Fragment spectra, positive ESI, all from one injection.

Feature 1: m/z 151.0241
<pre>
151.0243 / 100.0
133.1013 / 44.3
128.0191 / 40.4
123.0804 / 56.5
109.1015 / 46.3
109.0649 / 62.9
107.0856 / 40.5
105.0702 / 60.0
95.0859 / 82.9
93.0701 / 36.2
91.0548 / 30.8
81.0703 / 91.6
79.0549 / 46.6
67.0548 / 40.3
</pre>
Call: Best ion formula, uncertain: C4H7O6+. Possibly formed in the source. Some main peaks are unassigned, so the spectrum may be mixed. Retention 461 s.

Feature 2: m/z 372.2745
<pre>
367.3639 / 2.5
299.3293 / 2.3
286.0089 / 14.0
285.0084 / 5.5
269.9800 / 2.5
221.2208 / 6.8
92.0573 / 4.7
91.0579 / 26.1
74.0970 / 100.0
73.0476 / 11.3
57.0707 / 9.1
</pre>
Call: Best ion formula, uncertain: C20H38NO5+. (p = 0.60). Retention 467 s.
Fragment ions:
  57.0707: C4H9+
  74.0970: C4H12N+

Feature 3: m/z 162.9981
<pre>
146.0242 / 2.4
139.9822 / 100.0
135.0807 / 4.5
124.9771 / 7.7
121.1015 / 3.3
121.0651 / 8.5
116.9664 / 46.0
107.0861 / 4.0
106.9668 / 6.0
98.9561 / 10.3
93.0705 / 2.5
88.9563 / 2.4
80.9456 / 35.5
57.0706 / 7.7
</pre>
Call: Reads as inorganic or metal-containing ion. (p = 0.80). Retention 460 s.

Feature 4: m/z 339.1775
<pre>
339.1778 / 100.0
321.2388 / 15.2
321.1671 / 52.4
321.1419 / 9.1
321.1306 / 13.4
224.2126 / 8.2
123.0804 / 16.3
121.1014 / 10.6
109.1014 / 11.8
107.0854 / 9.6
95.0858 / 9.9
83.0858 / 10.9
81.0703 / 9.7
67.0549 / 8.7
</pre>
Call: Precursor loses H2O to 321.1671. By mass alone: 123.0804 C8H11O+, 121.1014 C9H13+, 109.1014 C8H13+, 107.0854 C8H11+, 95.0858 C7H11+, 83.0858 C6H11+, 81.0703 C6H9+. Candidate ion formulas, none certain: C16H28NaO6+ 0.25; C22H27OS+ 0.14. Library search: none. Retention 428 s.

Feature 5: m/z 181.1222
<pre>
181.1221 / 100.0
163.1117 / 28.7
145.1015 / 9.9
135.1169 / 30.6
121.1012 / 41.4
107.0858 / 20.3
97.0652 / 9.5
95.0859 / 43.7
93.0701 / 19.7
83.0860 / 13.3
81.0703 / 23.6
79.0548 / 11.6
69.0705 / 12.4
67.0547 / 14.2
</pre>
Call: Likely Dihydroactinidiolide, CC1(C)CCCC2(C)OC(=O)C=C12 (C11H16O2, [M+H]+). Likely class: Benzofurans. (p = 0.79). Retention 430 s.
Chance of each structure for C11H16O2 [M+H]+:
  0.79 Dihydroactinidiolide, CC1(C)CCCC2(C)OC(=O)C=C12
  0.21 none of these
Fragment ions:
  67.0547: C5H7+
  69.0705: C5H9+
  79.0548: C6H7+
  81.0703: C6H9+
  83.0860: C6H11+ (C5H6O2 lost)
  93.0701: C7H9+ (C4H8O2 lost)
  95.0859: C7H11+ (C4H6O2 lost)
  97.0652: C6H9O+ (C5H8O lost)
  107.0858: C8H11+ (C3H6O2 lost)
  121.1012: C9H13+ (C2H4O2 lost)
  135.1169: C10H15+ (CH2O2 lost)
  145.1015: C11H13+ (2 H2O lost)
  163.1117: C11H15O+ (H2O lost)
  181.1221: C11H17O2+ precursor

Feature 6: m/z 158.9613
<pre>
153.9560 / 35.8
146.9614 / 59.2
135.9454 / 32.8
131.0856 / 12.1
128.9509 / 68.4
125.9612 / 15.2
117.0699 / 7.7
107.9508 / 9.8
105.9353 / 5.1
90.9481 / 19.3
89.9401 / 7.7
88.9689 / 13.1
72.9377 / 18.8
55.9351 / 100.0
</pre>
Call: Reads as inorganic or metal-containing ion. (p = 0.80). Retention 472 s.

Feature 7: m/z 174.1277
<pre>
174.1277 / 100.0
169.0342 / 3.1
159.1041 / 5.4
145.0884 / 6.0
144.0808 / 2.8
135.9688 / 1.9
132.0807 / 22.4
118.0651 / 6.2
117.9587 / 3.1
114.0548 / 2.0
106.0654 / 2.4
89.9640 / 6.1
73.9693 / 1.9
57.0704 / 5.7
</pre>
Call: [M+H]+ of C12H15N; best candidate, uncertain: 2,2,4-Trimethyl-1,2-dihydroquinoline, CC1=CC(C)(C)Nc2ccccc21. (p = 0.63). Retention 468 s.
Chance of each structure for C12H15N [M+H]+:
  0.63 2,2,4-Trimethyl-1,2-dihydroquinoline, CC1=CC(C)(C)Nc2ccccc21
  0.06 3-tert-butyl-1H-indole, CC(C)(C)c1c[nH]c2ccccc12
  0.04 2-tert-butyl-3H-indole, CC(C)(C)C1=Nc2ccccc2C1
  0.27 none of these
Fragment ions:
  57.0704: C4H9+
  106.0654: C7H8N+ (C5H8 lost)
  118.0651: C8H8N+ (C4H8 lost)
  132.0807: C9H10N+ (C3H6 lost)
  144.0808: C10H10N+ (C2H6 lost)
  145.0884: C10H11N+•
  159.1041: C11H13N+•
  174.1277: C12H16N+ precursor

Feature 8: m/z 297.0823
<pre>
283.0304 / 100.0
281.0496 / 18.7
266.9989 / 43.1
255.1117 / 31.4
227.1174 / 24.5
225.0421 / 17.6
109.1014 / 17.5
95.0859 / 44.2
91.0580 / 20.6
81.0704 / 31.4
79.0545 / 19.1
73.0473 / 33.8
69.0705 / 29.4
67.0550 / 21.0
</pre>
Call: By mass alone: 95.0859 C7H11+, 81.0704 C6H9+, 79.0545 C6H7+. No confident formula. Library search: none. Retention 515 s.

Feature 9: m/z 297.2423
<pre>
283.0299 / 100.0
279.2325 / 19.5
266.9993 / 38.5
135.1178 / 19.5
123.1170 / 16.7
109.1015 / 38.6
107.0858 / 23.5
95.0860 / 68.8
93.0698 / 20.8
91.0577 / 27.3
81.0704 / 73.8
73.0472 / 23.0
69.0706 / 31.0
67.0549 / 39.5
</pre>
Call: Composition C18H33O3+; not identified further. (p = 1.00). Retention 498 s.
Fragment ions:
  67.0549: C5H7+
  69.0706: C5H9+
  81.0704: C6H9+
  93.0698: C7H9+
  95.0860: C7H11+
  107.0858: C8H11+
  109.1015: C8H13+
  123.1170: C9H15+
  135.1178: C10H15+
  279.2325: C18H31O2+ (H2O lost)

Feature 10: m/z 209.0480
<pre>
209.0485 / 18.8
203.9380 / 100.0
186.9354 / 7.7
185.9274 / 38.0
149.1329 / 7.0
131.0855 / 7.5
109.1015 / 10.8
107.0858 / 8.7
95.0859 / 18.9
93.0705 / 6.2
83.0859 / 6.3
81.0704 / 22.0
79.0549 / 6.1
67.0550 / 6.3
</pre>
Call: Reads as inorganic or metal-containing ion. (p = 0.80). Retention 500 s.

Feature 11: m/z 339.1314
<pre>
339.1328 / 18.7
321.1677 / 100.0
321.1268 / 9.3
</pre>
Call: Composition C17H20N2NaO4+; not identified further. This ion alone may not settle the call. Retention 434 s.

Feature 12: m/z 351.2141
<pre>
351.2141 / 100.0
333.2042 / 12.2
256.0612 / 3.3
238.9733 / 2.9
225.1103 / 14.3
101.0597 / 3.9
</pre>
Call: Best ion formula, uncertain: C18H32NaO5+. (p = 0.81). Retention 475 s.
Fragment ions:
  101.0597: C5H9O2+
  225.1103: C10H18NaO4+
  333.2042: C18H30NaO4+ (H2O lost)
  351.2141: C18H32NaO5+ precursor

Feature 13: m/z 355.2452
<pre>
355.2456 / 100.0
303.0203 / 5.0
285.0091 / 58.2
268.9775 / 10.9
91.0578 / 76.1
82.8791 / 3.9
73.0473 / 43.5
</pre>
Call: Reads as siloxane background ion. (p = 0.95). Retention 498 s.

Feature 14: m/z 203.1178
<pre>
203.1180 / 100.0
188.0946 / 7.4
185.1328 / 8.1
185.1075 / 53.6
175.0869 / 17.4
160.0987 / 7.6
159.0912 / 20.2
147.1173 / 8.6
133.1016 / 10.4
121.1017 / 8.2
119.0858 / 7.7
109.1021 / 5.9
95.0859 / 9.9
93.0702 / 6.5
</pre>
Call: Best ion formula, uncertain: C12H15N2O+. (p = 0.74). Retention 434 s.
Fragment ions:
  93.0702: C7H9+
  95.0859: C7H11+
  109.1021: C8H13+ (C4H2N2O lost)
  119.0858: C9H11+ (C3H4N2O lost)
  121.1017: C9H13+ (C3H2N2O lost)
  133.1016: C10H13+ (C2H2N2O lost)
  147.1173: C11H15+ (CN2O lost)
  159.0912: C10H11N2+ (C2H4O lost)
  175.0869: C10H11N2O+ (C2H4 lost)
  185.1075: C12H13N2+ (H2O lost)
  188.0946: C11H12N2O+•
  203.1180: C12H15N2O+ precursor

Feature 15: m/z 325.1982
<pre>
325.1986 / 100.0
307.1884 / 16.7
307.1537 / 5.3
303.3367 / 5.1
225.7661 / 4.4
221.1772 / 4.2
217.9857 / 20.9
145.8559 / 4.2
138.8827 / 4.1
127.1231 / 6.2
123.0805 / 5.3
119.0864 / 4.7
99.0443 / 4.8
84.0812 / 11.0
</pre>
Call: Precursor loses H2O to 307.1884. By mass alone: 127.1231 C7H15N2+, 123.0805 C8H11O+, 99.0443 C5H7O2+, 84.0812 C5H10N+. Often a marker: 84.0812 (lysine or pipecolate immonium); isomers are possible. No confident formula. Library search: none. Retention 500 s.

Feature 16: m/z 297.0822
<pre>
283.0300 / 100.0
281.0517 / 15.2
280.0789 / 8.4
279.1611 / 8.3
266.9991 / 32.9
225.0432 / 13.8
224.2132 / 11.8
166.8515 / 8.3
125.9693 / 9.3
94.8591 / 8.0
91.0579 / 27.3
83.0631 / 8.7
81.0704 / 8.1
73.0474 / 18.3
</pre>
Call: Probably not a sample metabolite as such: iron adduct ion, FeC10H25O4S+. (p = 0.68). Retention 441 s.

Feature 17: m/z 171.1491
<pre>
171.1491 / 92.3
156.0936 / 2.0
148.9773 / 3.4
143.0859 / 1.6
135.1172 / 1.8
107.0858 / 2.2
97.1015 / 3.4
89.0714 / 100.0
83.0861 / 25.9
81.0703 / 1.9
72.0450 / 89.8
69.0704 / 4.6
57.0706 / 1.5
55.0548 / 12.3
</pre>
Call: Likely formula C9H18N2O ([M+H]+, ion C9H19N2O+). (p = 0.90). Retention 455 s.
Chance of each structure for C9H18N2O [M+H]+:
  0.28 3-Cyclohexyl-1,1-dimethylurea, CN(C)C(=O)NC1CCCCC1
  0.72 none of these
Fragment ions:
  55.0548: C4H7+
  69.0704: C5H9+
  72.0450: C3H6NO+ (C6H13N lost)
  83.0861: C6H11+ (C3H8N2O lost)
  89.0714: C3H9N2O+ (C6H10 lost)
  171.1491: C9H19N2O+ precursor

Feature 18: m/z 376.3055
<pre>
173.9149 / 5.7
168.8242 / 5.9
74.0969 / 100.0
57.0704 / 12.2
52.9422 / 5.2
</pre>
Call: Best ion formula, uncertain: C20H42NO5+. (p = 0.89). Retention 496 s.
Fragment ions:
  57.0704: C4H9+
  74.0969: C4H12N+

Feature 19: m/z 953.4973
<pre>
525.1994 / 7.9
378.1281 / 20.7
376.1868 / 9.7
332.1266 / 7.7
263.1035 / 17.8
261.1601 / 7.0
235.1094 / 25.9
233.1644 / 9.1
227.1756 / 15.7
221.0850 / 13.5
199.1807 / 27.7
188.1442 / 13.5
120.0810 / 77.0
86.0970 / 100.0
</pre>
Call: By mass alone: 120.0810 C8H10N+, 86.0970 C5H12N+. Often a marker: 120.0810 (phenylalanine immonium), 86.0970 (leucine or isoleucine immonium); isomers are possible. No confident formula. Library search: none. Retention 429 s.

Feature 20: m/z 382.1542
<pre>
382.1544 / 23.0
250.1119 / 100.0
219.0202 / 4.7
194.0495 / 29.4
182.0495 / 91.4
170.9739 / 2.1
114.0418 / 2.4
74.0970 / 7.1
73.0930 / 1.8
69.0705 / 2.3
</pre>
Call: Likely CSc1nc(NCC=C(C)C)c2ncn(C3OC(CO)C(O)C3O)c2n1 (C16H23N5O4S, [M+H]+). Likely class: Purine nucleosides. (p = 0.77). Retention 499 s.
Chance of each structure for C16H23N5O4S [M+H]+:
  0.77 CSc1nc(NCC=C(C)C)c2ncn(C3OC(CO)C(O)C3O)c2n1
  0.23 none of these
Fragment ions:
  74.0970: C4H12N+
  382.1544: C16H24N5O4S+ precursor

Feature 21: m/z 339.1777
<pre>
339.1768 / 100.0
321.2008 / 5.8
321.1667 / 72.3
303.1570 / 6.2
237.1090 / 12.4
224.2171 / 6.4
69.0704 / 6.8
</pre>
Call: Best ion formula, uncertain: C16H28NaO6+. Retention 470 s.

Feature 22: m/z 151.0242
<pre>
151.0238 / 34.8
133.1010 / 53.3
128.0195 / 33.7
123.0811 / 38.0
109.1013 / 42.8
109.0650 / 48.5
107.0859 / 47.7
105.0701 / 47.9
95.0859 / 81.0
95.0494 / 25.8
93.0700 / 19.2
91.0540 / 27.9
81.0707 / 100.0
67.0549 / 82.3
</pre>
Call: No confident formula. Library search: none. Retention 532 s.

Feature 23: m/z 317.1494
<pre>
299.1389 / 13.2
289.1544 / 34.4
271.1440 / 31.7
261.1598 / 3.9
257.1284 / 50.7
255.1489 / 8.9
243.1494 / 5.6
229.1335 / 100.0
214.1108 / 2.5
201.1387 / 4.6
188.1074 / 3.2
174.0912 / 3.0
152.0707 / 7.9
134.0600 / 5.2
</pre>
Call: Likely formula C17H20N2O4 ([M+H]+, ion C17H21N2O4+). Likely class: Tetrapyrroles and derivatives. (p = 0.86). Retention 431 s.
Chance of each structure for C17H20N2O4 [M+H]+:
  0.11 CCC1=C(C)C(=O)NC1=Cc1[nH]c(C=O)c(CCC(=O)O)c1C (in silico)
  0.05 CCC1=C(C)C(=Cc2[nH]c(C=O)c(CCC(=O)O)c2C)NC1=O (in silico)
  0.84 none of these
Fragment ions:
  134.0600: C8H8NO+
  152.0707: C8H10NO2+
  201.1387: C13H17N2+
  229.1335: C14H17N2O+ (C3H4O3 lost)
  243.1494: C15H19N2O+ (C2H2O3 lost)
  255.1489: C16H19N2O+ (CH2O3 lost)
  257.1284: C15H17N2O2+ (C2H4O2 lost)
  271.1440: C16H19N2O2+ (CH2O2 lost)
  289.1544: C16H21N2O3+ (CO lost)
  299.1389: C17H19N2O3+ (H2O lost)

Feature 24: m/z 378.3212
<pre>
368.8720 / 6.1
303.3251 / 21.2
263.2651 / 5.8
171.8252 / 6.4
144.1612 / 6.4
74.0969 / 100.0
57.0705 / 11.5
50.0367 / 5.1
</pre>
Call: Best ion formula, uncertain: C20H44NO5+. This scan alone may not settle the call. (p = 0.70). Retention 428 s.
Fragment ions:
  57.0705: C4H9+
  74.0969: C4H12N+

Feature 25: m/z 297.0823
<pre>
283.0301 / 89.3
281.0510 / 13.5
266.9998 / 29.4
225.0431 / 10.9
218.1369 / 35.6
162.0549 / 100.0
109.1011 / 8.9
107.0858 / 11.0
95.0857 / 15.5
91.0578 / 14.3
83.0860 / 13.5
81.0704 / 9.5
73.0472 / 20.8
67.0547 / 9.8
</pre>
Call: By mass alone: 95.0857 C7H11+, 83.0860 C6H11+, 81.0704 C6H9+, 67.0547 C5H7+. No confident formula. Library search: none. Retention 477 s.

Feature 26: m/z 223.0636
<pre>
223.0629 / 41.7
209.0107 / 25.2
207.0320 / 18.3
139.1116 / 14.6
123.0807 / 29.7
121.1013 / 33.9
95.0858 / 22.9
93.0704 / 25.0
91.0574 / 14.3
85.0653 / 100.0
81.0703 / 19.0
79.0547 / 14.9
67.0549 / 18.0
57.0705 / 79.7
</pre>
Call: By mass alone: 95.0858 C7H11+, 93.0704 C7H9+, 85.0653 C5H9O+, 81.0703 C6H9+, 79.0547 C6H7+. No confident formula. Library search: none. Retention 494 s.

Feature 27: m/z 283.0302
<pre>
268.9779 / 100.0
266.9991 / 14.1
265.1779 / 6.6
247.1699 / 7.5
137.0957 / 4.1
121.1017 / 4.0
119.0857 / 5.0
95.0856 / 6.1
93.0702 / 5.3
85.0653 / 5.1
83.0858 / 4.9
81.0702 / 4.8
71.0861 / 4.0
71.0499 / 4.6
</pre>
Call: Reads as inorganic or metal-containing ion. This scan alone may not settle the call. (p = 0.78). Retention 525 s.

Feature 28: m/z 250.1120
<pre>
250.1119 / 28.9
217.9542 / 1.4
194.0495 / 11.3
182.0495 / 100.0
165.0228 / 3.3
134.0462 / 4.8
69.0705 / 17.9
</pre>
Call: [M+H]+ of C11H15N5S; best candidate, uncertain: N-(3-methylbut-2-enyl)-2-methylsulfanyl-7H-purin-6-amine, CSc1nc(NCC=C(C)C)c2[nH]cnc2n1. (p = 0.62). Retention 480 s.
Chance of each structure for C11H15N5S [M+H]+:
  0.62 N-(3-methylbut-2-enyl)-2-methylsulfanyl-7H-purin-6-amine, CSc1nc(NCC=C(C)C)c2[nH]cnc2n1
  0.38 none of these
Fragment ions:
  69.0705: C5H9+
  134.0462: C5H4N5+
  182.0495: C6H8N5S+ (C5H8 lost)
  194.0495: C7H8N5S+ (C4H8 lost)
  250.1119: C11H16N5S+ precursor

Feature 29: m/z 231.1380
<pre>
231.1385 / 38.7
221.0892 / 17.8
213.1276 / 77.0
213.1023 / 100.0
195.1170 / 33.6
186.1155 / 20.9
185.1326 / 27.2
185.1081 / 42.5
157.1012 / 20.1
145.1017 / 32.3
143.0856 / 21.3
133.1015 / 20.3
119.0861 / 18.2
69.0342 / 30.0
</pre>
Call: Composition C15H19O2+; not identified further. (p = 0.98). Retention 446 s.
Fragment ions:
  69.0342: C4H5O+
  119.0861: C9H11+
  133.1015: C10H13+ (C5H6O2 lost)
  143.0856: C11H11+ (C4H8O2 lost)
  145.1017: C11H13+ (C4H6O2 lost)
  157.1012: C12H13+ (C3H6O2 lost)
  185.1326: C14H17+ (CH2O2 lost)
  195.1170: C15H15+ (2 H2O lost)
  213.1276: C15H17O+ (H2O lost)
  231.1385: C15H19O2+ precursor

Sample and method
Source: Nostoc sp. PCC 7120
Acquired on: Q Exactive HF
Study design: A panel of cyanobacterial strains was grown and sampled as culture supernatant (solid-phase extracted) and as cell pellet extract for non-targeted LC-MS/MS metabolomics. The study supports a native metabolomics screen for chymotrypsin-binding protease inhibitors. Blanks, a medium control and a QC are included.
Extract: solid-phase extraction of supernatant
Material: culture supernatant (SPE)
Method: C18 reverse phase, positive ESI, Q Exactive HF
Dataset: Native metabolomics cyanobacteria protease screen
